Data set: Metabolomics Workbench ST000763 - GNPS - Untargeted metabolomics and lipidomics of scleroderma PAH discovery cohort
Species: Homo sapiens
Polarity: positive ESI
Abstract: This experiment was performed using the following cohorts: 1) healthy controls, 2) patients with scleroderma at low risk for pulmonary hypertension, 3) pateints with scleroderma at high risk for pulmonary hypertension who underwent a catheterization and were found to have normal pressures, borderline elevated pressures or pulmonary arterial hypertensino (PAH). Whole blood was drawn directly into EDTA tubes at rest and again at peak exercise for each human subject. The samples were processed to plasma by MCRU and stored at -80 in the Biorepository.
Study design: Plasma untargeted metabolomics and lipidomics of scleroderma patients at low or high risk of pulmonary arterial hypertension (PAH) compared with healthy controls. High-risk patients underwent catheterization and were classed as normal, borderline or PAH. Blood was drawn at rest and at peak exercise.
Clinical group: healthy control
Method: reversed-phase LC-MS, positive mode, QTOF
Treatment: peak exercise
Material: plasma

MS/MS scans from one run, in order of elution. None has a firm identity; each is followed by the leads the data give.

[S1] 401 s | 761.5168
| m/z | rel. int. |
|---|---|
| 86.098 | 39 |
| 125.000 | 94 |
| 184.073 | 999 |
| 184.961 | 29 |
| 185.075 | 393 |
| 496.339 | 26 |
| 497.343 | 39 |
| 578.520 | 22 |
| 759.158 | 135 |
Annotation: Tentatively the lipid SM 38:8;O3 (C43H73N2O7P, [M+H]+). This scan alone may not settle the call. (p = 0.59).
Peak assignments: 184.073: C5H15NO4P+; 125.000: C2H6O4P+

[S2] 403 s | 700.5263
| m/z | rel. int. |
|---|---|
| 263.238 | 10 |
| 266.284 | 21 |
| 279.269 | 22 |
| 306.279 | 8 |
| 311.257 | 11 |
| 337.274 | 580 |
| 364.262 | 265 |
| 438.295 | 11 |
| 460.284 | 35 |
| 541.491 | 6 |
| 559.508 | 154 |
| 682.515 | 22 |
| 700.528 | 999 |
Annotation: Tentatively the lipid PE O-34:3 (C39H74NO7P, [M+H]+). (p = 0.58).
Peak assignments: 700.528: precursor; 559.508: C37H67O3+; 460.284: C23H43NO6P+; 337.274: C21H37O3+

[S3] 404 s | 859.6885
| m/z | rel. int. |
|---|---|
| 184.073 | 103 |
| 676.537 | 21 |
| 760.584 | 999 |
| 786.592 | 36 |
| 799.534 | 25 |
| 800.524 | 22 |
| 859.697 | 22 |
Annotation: C48H96N2O8P+; most likely C48H92NO8P as [M+NH4]+. No structure assigned. (p = 0.73).
Peak assignments: 859.697: precursor; 760.584: C42H83NO8P+ (loss of C6H13N); 184.073: C5H15NO4P+

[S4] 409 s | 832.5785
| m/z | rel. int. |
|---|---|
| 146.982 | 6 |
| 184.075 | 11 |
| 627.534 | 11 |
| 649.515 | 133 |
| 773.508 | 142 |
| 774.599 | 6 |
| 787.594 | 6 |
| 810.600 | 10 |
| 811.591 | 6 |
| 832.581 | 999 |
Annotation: C46H84NNaO8P+; most likely C46H84NO8P as [M+Na]+. No structure assigned. Class: Glycerophospholipids. (p = 0.80).
Peak assignments: 832.581: precursor; 773.508: C43H75NaO8P+ (loss of C3H9N); 184.075: C12H10NO+

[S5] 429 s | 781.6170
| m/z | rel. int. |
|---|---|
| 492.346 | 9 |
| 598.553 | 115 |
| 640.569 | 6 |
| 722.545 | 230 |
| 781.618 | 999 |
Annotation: C43H87N2NaO6P+; most likely C43H87N2O6P as [M+Na]+. No structure assigned. Class: Sphingolipids. (p = 0.96).
Peak assignments: 781.618: precursor; 722.545: C40H78NNaO6P+ (loss of C3H9N)

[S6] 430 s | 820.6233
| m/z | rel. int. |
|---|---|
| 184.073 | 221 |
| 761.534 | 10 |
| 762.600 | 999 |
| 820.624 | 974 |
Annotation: Best ion formula, uncertain: C48H87NO7P+. This scan alone may not settle the call.

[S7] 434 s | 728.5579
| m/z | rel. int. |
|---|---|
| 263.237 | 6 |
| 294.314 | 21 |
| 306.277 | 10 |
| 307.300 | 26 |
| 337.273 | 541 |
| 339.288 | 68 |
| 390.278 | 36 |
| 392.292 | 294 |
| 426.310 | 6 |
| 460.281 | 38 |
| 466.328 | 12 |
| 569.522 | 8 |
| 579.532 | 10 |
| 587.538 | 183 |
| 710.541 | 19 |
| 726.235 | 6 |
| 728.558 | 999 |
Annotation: Tentatively the lipid PE O-36:3 (C41H78NO7P, [M+H]+). (p = 0.52).
Peak assignments: 728.558: precursor; 587.538: C39H71O3+; 460.281: C23H43NO6P+; 392.292: C20H43NO4P+; 339.288: C21H39O3+; 337.273: C21H37O3+; 307.300: C21H39O+

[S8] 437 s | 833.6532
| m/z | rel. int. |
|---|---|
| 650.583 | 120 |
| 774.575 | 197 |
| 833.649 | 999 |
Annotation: Lipid SM 42:3;O2 (C47H91N2O6P, [M+Na]+); chains and positions are not fixed. (p = 1.00).
Peak assignments: 833.649: precursor; 774.575: C44H82NNaO6P+ (loss of C3H9N)
